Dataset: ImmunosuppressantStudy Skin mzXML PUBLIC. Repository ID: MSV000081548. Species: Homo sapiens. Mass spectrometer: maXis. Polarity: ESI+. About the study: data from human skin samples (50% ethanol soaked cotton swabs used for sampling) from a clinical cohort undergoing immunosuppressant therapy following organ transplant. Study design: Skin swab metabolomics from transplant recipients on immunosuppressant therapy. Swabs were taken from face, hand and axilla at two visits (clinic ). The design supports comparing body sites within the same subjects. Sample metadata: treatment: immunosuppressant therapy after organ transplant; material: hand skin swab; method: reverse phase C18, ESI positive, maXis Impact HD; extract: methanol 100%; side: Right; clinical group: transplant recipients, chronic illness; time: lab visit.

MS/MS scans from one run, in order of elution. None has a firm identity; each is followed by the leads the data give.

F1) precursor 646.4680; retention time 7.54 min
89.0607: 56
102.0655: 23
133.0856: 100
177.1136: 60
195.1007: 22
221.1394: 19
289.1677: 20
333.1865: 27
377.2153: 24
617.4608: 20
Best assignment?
Fragments with one fitting formula: 102.0655 C3H8N3O+, 89.0607 C4H9O2+. Often a marker: 89.0607 (polyethylene glycol unit); isomers are possible.

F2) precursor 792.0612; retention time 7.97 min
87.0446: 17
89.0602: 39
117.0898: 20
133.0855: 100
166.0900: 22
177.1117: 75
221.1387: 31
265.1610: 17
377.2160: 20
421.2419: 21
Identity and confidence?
Fragments with one fitting formula: 89.0602 C4H9O2+, 87.0446 C4H7O2+. Often a marker: 89.0602 (polyethylene glycol unit); isomers are possible.

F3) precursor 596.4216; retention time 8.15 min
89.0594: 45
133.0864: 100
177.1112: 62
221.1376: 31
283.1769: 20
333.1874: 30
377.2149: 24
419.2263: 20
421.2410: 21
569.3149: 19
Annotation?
Fragments with one fitting formula: 133.0864 C6H13O3+, 89.0594 C4H9O2+. Often a marker: 133.0864 (polyethylene glycol unit), 89.0594 (polyethylene glycol unit); isomers are possible.

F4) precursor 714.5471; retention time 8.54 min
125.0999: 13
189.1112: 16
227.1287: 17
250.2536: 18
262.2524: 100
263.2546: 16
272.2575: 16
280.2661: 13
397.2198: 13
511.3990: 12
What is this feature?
A weak lead: HexCer 34:2;O3, C40H75NO9, [M+H]+. (p = 0.60).
Peaks: m/z 189.1112 C9H17O4+; m/z 227.1287 C12H19O4+; m/z 250.2536 C17H32N+; m/z 262.2524 C18H32N+; m/z 272.2575 C16H34NO2+; m/z 511.3990 C30H55O6+

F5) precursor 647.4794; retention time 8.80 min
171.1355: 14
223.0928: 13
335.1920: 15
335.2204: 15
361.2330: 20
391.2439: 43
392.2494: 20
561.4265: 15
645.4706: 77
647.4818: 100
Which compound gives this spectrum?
Unassigned.

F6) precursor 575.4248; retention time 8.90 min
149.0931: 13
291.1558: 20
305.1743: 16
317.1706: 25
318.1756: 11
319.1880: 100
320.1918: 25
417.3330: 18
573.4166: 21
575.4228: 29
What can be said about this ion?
No confident match or formula.

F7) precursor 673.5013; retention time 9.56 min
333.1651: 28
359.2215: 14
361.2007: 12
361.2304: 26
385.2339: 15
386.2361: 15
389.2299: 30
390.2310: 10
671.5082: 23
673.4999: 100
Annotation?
Unknown.
